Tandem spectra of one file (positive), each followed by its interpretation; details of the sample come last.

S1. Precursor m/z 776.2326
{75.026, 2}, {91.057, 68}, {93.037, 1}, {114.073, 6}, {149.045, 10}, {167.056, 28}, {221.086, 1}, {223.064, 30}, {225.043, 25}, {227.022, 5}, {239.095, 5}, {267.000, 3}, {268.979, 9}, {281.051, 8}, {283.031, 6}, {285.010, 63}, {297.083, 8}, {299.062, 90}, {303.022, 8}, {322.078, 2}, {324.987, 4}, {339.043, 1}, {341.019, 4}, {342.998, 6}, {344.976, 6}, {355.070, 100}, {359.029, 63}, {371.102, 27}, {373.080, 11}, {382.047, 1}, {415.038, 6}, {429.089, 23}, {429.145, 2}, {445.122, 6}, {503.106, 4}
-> Likely siloxane background ion. Confidence 0.95. Retention time: 374 s.

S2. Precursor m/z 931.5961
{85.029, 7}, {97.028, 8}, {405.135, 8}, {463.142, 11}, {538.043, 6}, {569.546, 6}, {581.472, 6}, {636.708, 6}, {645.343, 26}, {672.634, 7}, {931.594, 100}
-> Low-mass fragments fit 97.028 C5H5O2+, 85.029 C4H5O2+. No formula scored well. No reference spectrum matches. Retention time: 379 s.

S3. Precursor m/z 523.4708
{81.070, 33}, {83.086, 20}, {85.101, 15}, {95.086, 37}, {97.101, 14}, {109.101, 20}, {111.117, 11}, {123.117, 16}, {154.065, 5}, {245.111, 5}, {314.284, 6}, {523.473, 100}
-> Best ion formula, uncertain: C33H63O4+. Confidence 0.66. Retention time: 386 s.
Peak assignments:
523.473 C33H63O4+ precursor
123.117 C9H15+
111.117 C8H15+
109.101 C8H13+
97.101 C7H13+
95.086 C7H11+
85.101 C6H13+
83.086 C6H11+
81.070 C6H9+

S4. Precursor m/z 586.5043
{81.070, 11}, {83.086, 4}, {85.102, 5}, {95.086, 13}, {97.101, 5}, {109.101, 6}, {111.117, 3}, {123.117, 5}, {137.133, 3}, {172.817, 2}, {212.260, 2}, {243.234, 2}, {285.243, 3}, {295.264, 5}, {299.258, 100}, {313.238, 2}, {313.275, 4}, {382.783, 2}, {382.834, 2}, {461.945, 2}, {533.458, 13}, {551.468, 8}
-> Best ion formula, uncertain: C34H68NO6+. Retention time: 388 s.
Peak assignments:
551.468 C34H63O5+ loss of H2O + NH3
533.458 C34H61O4+ loss of 2 H2O + NH3
299.258 C18H35O3+
295.264 C19H35O2+
123.117 C9H15+
109.101 C8H13+
97.101 C7H13+
95.086 C7H11+
85.102 C6H13+
83.086 C6H11+
81.070 C6H9+

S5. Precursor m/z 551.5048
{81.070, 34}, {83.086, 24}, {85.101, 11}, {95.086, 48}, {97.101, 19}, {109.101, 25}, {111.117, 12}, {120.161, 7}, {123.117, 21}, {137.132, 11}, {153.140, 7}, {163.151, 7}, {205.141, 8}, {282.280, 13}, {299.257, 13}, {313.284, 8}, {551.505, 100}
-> Best ion formula, uncertain: C35H67O4+. Retention time: 388 s.
Peak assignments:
551.505 C35H67O4+ precursor
137.132 C10H17+
123.117 C9H15+
111.117 C8H15+
109.101 C8H13+
97.101 C7H13+
95.086 C7H11+
85.101 C6H13+
83.086 C6H11+
81.070 C6H9+

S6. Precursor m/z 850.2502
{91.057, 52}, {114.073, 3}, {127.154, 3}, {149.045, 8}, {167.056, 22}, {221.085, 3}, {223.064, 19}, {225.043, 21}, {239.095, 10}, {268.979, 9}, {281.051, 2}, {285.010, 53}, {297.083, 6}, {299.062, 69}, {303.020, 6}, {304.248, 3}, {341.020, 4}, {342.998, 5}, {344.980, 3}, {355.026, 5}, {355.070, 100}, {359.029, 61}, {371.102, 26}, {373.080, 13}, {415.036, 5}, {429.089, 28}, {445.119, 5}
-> Likely siloxane background ion. Confidence 0.95. Retention time: 396 s.

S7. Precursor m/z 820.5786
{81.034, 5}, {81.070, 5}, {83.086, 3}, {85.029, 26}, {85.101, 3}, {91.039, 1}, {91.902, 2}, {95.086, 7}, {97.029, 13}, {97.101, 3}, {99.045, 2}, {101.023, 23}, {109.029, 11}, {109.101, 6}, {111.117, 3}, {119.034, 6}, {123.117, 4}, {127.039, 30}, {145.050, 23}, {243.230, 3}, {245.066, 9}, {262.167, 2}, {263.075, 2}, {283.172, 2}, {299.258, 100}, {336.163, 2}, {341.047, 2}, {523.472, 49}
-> Low-mass fragments fit 127.039 C6H7O3+, 119.034 C4H7O4+, 109.101 C8H13+, 109.029 C6H5O2+, 101.023 C4H5O3+, 97.029 C5H5O2+, 95.086 C7H11+, 85.029 C4H5O2+, 81.070 C6H9+, 81.034 C5H5O+. No formula scored well. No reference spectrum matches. Retention time: 398 s.

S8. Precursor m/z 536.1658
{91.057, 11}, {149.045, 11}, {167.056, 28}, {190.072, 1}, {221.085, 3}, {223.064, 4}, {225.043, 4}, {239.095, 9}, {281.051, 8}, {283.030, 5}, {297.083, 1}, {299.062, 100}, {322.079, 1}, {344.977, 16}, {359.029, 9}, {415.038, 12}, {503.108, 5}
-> Likely siloxane background ion. Confidence 0.95. Retention time: 403 s.

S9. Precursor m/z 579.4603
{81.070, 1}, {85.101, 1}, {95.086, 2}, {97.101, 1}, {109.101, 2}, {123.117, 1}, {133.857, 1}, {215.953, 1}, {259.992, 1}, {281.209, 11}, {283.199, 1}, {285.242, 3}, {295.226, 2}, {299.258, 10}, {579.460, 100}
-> Low-mass fragments fit 123.117 C9H15+, 109.101 C8H13+, 97.101 C7H13+, 95.086 C7H11+, 85.101 C6H13+, 81.070 C6H9+. Candidate ion formulas, none certain: C33H64NaO6+ 0.20. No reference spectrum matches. Retention time: 408 s.

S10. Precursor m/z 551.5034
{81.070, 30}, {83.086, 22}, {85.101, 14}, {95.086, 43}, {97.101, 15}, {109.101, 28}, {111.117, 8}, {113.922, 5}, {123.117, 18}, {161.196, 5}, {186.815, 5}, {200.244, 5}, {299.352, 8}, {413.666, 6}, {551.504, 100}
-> Best ion formula, uncertain: C35H67O4+. Retention time: 411 s.
Peak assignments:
551.504 C35H67O4+ precursor
123.117 C9H15+
111.117 C8H15+
109.101 C8H13+
97.101 C7H13+
95.086 C7H11+
85.101 C6H13+
83.086 C6H11+
81.070 C6H9+

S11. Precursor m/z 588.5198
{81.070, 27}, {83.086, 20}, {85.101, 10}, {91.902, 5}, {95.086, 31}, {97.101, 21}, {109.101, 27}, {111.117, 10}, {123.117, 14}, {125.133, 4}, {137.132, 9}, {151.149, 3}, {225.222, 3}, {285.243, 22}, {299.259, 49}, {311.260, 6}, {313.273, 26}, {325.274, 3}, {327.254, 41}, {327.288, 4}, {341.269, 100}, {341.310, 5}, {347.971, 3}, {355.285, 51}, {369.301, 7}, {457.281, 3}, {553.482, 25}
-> Ion C34H70NO6+, likely [M+NH4]+ of C34H66O6; structure open. Likely class: Glycerolipids. Confidence 0.98. Retention time: 417 s.
Peak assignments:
553.482 C34H65O5+ loss of H2O + NH3
313.273 C19H37O3+
299.259 C18H35O3+
285.243 C17H33O3+
137.132 C10H17+
125.133 C9H17+
123.117 C9H15+
111.117 C8H15+
109.101 C8H13+
97.101 C7H13+
95.086 C7H11+
85.101 C6H13+
83.086 C6H11+
81.070 C6H9+

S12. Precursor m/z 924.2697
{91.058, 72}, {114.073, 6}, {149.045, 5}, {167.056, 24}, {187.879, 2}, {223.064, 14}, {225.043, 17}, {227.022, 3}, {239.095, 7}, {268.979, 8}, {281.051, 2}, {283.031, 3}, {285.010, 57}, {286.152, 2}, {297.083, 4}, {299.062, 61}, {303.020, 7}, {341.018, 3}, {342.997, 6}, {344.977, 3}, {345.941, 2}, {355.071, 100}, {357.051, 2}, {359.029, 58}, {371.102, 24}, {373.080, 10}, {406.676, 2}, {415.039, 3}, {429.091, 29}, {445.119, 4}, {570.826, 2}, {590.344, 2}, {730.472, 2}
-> Likely siloxane background ion. Confidence 0.95. Retention time: 426 s.

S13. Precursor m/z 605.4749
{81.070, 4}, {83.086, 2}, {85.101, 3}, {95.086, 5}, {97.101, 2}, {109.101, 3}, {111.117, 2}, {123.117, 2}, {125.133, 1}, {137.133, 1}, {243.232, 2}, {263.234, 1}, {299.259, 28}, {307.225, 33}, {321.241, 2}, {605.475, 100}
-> Best ion formula, uncertain: C35H66NaO6+. Retention time: 429 s.
Peak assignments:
605.475 C35H66NaO6+ precursor
321.241 C18H34NaO3+
307.225 C17H32NaO3+
299.259 C18H35O3+
243.232 C15H31O2+
137.133 C10H17+
123.117 C9H15+
111.117 C8H15+
109.101 C8H13+
97.101 C7H13+
95.086 C7H11+
85.101 C6H13+
83.086 C6H11+
81.070 C6H9+

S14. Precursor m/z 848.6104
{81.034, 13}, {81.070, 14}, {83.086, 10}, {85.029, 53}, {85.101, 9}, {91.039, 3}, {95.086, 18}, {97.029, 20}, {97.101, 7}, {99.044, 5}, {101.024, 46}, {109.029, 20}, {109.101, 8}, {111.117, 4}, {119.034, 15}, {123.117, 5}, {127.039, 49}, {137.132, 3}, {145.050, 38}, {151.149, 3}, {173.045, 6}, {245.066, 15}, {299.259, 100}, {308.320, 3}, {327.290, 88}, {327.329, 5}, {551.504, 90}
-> Low-mass fragments fit 145.050 C6H9O4+, 127.039 C6H7O3+, 109.101 C8H13+, 109.029 C6H5O2+, 101.024 C4H5O3+, 99.044 C5H7O2+, 97.101 C7H13+, 97.029 C5H5O2+, 95.086 C7H11+, 85.101 C6H13+, 85.029 C4H5O2+, 83.086 C6H11+, 81.070 C6H9+, 81.034 C5H5O+. No formula scored well. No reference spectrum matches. Retention time: 430 s.

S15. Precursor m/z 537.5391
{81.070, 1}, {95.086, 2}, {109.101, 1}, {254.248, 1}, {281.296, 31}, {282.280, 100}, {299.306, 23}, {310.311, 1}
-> Likely N-[2-(hexadecanoylamino)ethyl]hexadecanamide, CCCCCCCCCCCCCCCC(=O)NCCNC(=O)CCCCCCCCCCCCCCC or a close isomer (C34H68N2O2, [M+H]+). Likely class: Fatty Acyls. Confidence 0.73. Retention time: 433 s.
Ranked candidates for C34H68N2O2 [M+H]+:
N-[2-(hexadecanoylamino)ethyl]hexadecanamide, CCCCCCCCCCCCCCCC(=O)NCCNC(=O)CCCCCCCCCCCCCCC 0.73
2-hexyl-N-[2-(2-hexyldecanoylamino)ethyl]decanamide, CCCCCCCCC(CCCCCC)C(=O)NCCNC(=O)C(CCCCCC)CCCCCCCC 0.04
none of these 0.23
Peak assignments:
299.306 C18H39N2O+
282.280 C18H36NO+
281.296 C18H37N2+

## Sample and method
Species: Bacillus subtilis
Acquired on: Q Exactive
Study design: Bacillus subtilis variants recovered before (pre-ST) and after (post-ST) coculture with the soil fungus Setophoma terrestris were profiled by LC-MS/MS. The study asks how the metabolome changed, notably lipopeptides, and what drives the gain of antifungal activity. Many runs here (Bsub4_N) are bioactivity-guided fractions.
Study: Bacillus-Fungus interaction IV
Accession: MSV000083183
